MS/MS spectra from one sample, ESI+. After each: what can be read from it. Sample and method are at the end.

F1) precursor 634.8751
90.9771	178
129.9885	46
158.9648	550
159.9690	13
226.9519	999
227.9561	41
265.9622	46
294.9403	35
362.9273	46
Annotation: Reads as inorganic or metal-containing ion. Elutes at 654 s.

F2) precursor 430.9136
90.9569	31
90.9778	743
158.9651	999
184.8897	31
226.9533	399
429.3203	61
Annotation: Reads as inorganic or metal-containing ion. Elutes at 618 s.

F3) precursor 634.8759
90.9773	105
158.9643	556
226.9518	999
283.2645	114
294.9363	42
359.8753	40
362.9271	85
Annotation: Reads as inorganic or metal-containing ion. Elutes at 591 s.

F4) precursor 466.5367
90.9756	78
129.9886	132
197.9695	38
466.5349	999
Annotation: Reads as inorganic or metal-containing ion. This scan alone may not settle the call. Elutes at 610 s.

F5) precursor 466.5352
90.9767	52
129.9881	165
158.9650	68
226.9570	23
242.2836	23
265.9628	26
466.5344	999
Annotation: Reads as inorganic or metal-containing ion. Elutes at 625 s.

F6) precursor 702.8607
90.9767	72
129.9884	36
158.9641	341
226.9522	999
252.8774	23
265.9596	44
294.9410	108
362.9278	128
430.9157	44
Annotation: Likely salt cluster ion: C7H14O21P2Na9+. This scan alone may not settle the call. Elutes at 628 s.

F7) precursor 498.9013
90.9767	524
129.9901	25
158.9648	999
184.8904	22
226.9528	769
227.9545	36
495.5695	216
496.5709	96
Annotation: Likely salt cluster ion: C7H3O10F6Na6+. Elutes at 647 s.

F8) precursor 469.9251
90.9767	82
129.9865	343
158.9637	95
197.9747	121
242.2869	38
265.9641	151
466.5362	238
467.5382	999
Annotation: Reads as inorganic or metal-containing ion. Elutes at 642 s.

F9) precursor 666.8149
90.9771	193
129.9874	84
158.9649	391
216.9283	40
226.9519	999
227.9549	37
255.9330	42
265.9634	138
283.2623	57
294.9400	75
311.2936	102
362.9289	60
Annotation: Reads as inorganic or metal-containing ion. Elutes at 662 s.

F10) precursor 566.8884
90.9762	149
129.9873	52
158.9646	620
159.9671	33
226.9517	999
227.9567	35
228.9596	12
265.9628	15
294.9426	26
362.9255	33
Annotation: Reads as inorganic or metal-containing ion. Elutes at 651 s.

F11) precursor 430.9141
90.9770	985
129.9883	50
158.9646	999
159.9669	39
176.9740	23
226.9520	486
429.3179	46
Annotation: Reads as inorganic or metal-containing ion. Elutes at 650 s.

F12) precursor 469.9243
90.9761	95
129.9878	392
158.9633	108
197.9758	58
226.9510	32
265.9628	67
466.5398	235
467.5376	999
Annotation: Reads as inorganic or metal-containing ion. Elutes at 636 s.

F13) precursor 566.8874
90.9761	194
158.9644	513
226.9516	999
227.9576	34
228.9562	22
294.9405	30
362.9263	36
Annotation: Reads as inorganic or metal-containing ion. Elutes at 619 s.

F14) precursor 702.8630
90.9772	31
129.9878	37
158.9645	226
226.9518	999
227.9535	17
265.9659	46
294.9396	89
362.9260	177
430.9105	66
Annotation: Likely salt cluster ion: C7H14O21P2Na9+. This scan alone may not settle the call. Elutes at 634 s.

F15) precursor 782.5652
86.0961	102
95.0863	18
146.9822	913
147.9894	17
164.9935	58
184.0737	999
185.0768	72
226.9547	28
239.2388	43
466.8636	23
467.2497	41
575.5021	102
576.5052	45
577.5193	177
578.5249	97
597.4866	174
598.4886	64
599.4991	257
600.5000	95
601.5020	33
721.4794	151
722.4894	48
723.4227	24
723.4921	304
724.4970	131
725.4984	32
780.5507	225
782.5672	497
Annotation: Ion formula probably C42H82NNaO8P+. Elutes at 599 s.
Fragment ions: 86.0961 C5H12N+; 146.9822 C2H5NaO4P+; 164.9935 C2H7NaO5P+; 239.2388 C16H31O+; 723.4921 C39H73NaO8P+ loss of C3H9N; 782.5672 C42H82NNaO8P+ precursor

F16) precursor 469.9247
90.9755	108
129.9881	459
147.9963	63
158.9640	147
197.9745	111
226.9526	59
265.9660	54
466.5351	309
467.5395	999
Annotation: Reads as inorganic or metal-containing ion. Elutes at 624 s.

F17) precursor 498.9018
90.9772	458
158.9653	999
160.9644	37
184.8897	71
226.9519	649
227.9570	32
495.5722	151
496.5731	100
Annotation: Likely salt cluster ion: C7H3O10F6Na6+. Elutes at 615 s.

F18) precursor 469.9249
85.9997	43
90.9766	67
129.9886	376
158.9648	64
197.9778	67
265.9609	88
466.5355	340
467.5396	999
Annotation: Reads as inorganic or metal-containing ion. Elutes at 640 s.

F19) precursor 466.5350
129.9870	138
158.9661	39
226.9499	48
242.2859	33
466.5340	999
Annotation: Reads as inorganic or metal-containing ion. Elutes at 612 s.

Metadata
Source: Mus musculus
Acquired on: impact
Preparation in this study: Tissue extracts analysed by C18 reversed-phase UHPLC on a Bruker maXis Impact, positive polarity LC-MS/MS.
Sample: material: cervix; method: C18 RP-UHPLC positive maXis Impact; treatment: Candida colonization
MassIVE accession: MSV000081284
